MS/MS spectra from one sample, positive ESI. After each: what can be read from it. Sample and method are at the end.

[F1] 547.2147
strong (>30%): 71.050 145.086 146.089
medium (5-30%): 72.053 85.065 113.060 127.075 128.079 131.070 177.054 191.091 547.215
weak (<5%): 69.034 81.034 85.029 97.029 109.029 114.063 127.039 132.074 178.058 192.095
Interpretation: Fragments with one fitting formula: 127.075 C7H11O2+, 113.060 C6H9O2+, 85.065 C5H9O+, 71.050 C4H7O+. Collision energy 27.5.

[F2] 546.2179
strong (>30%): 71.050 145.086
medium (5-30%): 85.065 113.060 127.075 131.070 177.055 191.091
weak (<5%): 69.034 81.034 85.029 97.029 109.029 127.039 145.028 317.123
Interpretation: Best ion formula, uncertain: C24H36NO13+. Confidence 0.51. Collision energy 27.5.
Annotated peaks: 71.050 C4H7O+; 85.065 C5H9O+; 113.060 C6H9O2+; 127.075 C7H11O2+; 131.070 C6H11O3+; 145.086 C7H13O3+; 177.055 C10H9O3+; 191.091 C8H15O5+

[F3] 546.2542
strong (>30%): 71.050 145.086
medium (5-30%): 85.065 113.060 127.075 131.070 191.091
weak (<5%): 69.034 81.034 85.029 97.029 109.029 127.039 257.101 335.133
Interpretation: Best ion formula, uncertain: C25H40NO12+. Confidence 0.70. Collision energy 27.5.
Annotated peaks: 71.050 C4H7O+; 85.065 C5H9O+; 113.060 C6H9O2+; 127.075 C7H11O2+; 131.070 C6H11O3+; 145.086 C7H13O3+; 191.091 C8H15O5+

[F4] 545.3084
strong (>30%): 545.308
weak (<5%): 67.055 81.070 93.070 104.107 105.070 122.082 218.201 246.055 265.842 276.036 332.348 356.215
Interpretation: Best ion formula, uncertain: C29H46NaO8+. Collision energy 27.5.

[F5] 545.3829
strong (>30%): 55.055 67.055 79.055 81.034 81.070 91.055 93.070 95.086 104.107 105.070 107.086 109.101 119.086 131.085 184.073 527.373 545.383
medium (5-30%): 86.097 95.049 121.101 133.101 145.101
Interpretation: Neutral losses: H2O to 527.373. Fragments with one fitting formula: 145.101 C11H13+, 133.101 C10H13+, 131.085 C10H11+, 121.101 C9H13+, 119.086 C9H11+, 109.101 C8H13+, 107.086 C8H11+, 105.070 C8H9+, 104.107 C5H14NO+, 95.086 C7H11+, 95.049 C6H7O+, 93.070 C7H9+, 91.055 C7H7+, 86.097 C5H12N+, 81.070 C6H9+, 81.034 C5H5O+, 79.055 C6H7+, 67.055 C5H7+, 55.055 C4H7+. Collision energy 27.5.

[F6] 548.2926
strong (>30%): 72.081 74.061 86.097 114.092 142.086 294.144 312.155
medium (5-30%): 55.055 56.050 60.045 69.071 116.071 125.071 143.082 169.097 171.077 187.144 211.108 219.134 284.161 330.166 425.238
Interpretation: Fragments with one fitting formula: 171.077 C7H11N2O3+, 143.082 C6H11N2O2+, 125.071 C6H9N2O+, 116.071 C5H10NO2+, 114.092 C6H12NO+, 86.097 C5H12N+, 74.061 C3H8NO+, 72.081 C4H10N+, 69.071 C5H9+, 60.045 C2H6NO+, 55.055 C4H7+. Collision energy 27.5.

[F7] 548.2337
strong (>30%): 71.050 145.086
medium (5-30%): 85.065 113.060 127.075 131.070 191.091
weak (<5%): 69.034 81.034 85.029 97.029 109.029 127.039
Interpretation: Tentative formulas, best first: C24H38NO13+, score 0.90. If right, neutral C24H34O13, [M+NH4]+. Under C24H38NO13+: fragments: 191.091 C8H15O5+, 145.086 C7H13O3+, 131.070 C6H11O3+, 127.075 C7H11O2+, 113.060 C6H9O2+, 85.065 C5H9O+, 71.050 C4H7O+. Collision energy 27.5.

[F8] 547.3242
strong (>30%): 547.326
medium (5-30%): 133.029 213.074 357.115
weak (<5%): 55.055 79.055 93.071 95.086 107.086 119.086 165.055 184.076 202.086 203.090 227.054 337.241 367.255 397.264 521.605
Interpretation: Fragments with one fitting formula: 107.086 C8H11+, 95.086 C7H11+, 93.071 C7H9+, 79.055 C6H7+. Collision energy 27.5.

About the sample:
Source given for the study: Clematis chinensis
MS platform: Q Exactive
Dataset: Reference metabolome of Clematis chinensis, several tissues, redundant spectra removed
